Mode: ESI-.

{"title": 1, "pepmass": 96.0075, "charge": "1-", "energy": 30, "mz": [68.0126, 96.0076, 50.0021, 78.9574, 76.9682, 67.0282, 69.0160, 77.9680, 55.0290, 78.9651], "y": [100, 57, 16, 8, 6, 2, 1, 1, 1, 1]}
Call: Neutral losses: CO to 68.0126, CH2O2 to 50.0021. By mass alone: 68.0126 C3H2NO-. RT = 13.0 min

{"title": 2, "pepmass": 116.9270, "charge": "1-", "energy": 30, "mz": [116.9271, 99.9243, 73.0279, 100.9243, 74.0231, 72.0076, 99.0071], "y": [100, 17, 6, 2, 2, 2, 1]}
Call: Not annotated. RT = 13.0 min

{"title": 3, "pepmass": 531.2738, "charge": "1-", "energy": 30, "mz": [303.2333, 304.2370, 259.2432, 152.9946, 255.2334, 245.0430, 205.1960, 59.0122, 171.0051, 227.0322, 78.9574, 256.2360], "y": [100, 11, 11, 10, 6, 4, 3, 3, 2, 2, 2, 1], "ann": ["C20H31O2-", "", "C19H31-", "C3H6O5P-", "C16H31O2-", "", "", "", "", "", "", ""]}
Call: Tentatively the lipid LPG 20:4 (C26H45O9P, [M-H]-). Estimated probability 0.55. RT = 13.1 min

{"title": 4, "pepmass": 496.2688, "charge": "1-", "energy": 30, "mz": [152.9946, 78.9575, 409.2368, 171.0052], "y": [100, 7, 6, 4], "ann": ["C3H6O5P-", "O3P-", "", ""]}
Call: Likely the lipid LPS 16:0 (C22H44NO9P, [M-H]-). Estimated probability 0.85. RT = 13.0 min

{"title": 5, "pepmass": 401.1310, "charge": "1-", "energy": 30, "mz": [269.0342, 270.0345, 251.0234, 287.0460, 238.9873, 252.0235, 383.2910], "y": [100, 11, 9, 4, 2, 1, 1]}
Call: Candidate ion formulas, none certain: C15H21N4O9- (score 0.35, explains 95%). RT = 12.9 min

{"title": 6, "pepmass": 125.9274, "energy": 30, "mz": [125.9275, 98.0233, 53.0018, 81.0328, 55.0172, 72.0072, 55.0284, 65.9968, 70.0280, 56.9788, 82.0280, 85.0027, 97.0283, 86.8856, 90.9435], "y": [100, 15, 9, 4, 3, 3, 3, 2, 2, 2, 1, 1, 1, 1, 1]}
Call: Unknown. The spectrum may be mixed. RT = 13.0 min

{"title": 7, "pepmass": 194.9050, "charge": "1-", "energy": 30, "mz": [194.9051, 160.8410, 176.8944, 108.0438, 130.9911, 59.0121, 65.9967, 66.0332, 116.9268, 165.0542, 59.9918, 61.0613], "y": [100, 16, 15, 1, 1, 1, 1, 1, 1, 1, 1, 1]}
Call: Reads as inorganic or metal-containing ion. Estimated probability 0.80. RT = 13.0 min

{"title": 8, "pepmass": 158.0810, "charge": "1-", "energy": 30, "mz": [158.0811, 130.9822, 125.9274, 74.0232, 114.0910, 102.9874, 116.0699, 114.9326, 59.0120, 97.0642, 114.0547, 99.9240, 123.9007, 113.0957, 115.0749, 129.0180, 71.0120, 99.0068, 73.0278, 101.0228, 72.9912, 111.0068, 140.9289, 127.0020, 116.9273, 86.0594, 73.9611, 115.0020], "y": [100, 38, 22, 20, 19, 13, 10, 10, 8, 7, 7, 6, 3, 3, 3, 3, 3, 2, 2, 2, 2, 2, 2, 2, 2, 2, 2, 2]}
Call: Tentative composition C7H12NO3-. RT = 13.0 min

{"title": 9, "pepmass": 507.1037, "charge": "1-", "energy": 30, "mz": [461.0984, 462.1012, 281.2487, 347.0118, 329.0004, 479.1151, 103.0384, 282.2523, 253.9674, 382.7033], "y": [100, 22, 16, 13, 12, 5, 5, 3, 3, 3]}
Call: Neutral losses: CH2O2 to 461.0984. By mass alone: 103.0384 C4H7O3-. Candidate ion formulas, none certain: C25H19N2O10- (score 0.28, explains 73%); C18H23N2O15- (score 0.14, explains 79%). RT = 12.9 min

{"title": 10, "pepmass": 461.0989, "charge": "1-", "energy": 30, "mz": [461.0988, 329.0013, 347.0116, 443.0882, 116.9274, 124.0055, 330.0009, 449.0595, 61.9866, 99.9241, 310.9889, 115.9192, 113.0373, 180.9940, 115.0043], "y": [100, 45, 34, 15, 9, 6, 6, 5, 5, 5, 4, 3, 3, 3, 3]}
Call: Neutral losses: H2O to 443.0882. Candidate ion formulas, none certain: C21H21N2O8S- (score 0.13, explains 77%). RT = 13.0 min

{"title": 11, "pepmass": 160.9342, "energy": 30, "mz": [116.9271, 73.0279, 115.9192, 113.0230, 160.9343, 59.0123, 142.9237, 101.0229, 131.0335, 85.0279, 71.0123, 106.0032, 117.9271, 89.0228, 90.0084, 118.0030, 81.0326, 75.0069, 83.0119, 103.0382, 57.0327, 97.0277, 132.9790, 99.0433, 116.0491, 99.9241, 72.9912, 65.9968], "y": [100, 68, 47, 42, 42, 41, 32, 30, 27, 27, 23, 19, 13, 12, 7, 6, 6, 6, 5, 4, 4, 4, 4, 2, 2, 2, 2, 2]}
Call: Reads as inorganic or metal-containing ion. A better scan would help confirm this. Estimated probability 0.78. The spectrum may be mixed. RT = 13.0 min

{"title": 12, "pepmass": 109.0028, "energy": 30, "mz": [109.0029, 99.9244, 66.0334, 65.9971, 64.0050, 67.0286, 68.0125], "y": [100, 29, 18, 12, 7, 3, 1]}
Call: Neutral losses: HNCO to 65.9971. RT = 13.0 min

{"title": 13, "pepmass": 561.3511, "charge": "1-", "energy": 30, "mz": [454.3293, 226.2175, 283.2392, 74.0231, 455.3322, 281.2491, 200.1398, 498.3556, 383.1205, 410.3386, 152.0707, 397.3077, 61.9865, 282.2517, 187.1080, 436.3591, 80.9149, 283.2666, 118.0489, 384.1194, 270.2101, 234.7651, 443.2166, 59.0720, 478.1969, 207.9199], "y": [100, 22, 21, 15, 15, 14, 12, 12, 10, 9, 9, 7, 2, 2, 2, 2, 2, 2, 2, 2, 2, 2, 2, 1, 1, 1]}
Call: By mass alone: 74.0231 C2H4NO2-. Candidate ion formulas, none certain: C31H49N2O7- (score 0.15, explains 88%). RT = 13.1 min

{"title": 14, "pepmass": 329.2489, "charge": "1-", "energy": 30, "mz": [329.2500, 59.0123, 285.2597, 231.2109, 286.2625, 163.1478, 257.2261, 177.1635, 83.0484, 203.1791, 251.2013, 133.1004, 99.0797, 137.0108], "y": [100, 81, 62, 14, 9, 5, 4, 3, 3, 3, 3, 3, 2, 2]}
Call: Neutral losses: CO2 to 285.2597. By mass alone: 59.0123 C2H3O2-. RT = 13.0 min

{"title": 15, "pepmass": 546.2846, "charge": "1-", "energy": 30, "mz": [152.9946, 78.9574, 171.0052, 153.9981, 459.2551, 61.9866], "y": [100, 7, 6, 2, 2, 2], "ann": ["C3H6O5P-", "O3P-", "", "", "", ""]}
Call: Tentatively the lipid LPS 20:3 (C26H46NO9P, [M-H]-). A better scan would help confirm this. Estimated probability 0.78. RT = 13.0 min

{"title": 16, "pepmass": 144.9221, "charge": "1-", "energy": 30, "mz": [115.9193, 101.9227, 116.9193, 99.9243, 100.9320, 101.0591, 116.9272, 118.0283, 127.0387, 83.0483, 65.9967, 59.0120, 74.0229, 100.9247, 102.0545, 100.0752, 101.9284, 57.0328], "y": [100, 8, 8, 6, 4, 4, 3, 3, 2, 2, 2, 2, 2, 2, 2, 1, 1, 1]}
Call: Reads as inorganic or metal-containing ion. Estimated probability 0.80. RT = 13.0 min

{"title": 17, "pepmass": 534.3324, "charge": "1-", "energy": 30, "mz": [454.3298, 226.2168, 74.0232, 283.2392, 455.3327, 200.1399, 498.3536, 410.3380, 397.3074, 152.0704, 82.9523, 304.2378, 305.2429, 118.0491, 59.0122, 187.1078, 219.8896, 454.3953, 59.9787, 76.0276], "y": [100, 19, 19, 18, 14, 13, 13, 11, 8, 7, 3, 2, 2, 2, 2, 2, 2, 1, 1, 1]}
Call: Tentative composition C26H49ClN3O6-. This ion alone may not settle the call. RT = 13.1 min

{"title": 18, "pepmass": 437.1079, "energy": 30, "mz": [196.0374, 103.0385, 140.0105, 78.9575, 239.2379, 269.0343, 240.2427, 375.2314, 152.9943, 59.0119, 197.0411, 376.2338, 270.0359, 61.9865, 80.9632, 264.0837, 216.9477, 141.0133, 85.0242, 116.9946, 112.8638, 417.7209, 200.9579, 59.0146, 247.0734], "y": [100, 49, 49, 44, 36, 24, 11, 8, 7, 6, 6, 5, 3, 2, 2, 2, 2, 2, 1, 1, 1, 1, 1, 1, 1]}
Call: By mass alone: 103.0385 C4H7O3-, 59.0119 C2H3O2-. RT = 13.0 min

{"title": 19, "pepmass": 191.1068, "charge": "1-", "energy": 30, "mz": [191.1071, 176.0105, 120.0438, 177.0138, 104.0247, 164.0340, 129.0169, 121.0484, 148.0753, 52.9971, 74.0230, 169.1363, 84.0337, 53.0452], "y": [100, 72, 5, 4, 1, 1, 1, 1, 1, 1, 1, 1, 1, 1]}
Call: Tentative composition C12H15O2-. RT = 13.0 min

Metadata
Sample origin: Mus musculus
MS platform: Thermo Q Exactive Orbitrap
Preparation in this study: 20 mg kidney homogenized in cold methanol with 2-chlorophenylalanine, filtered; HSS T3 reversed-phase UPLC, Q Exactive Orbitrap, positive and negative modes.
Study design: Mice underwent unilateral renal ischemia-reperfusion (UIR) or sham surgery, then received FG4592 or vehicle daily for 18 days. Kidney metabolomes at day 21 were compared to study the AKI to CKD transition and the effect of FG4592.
Sample: treatment: unilateral ischemia-reperfusion (UIR); time: day 21 after surgery; strain: C57BL/6; method: negative mode; material: kidney
Title: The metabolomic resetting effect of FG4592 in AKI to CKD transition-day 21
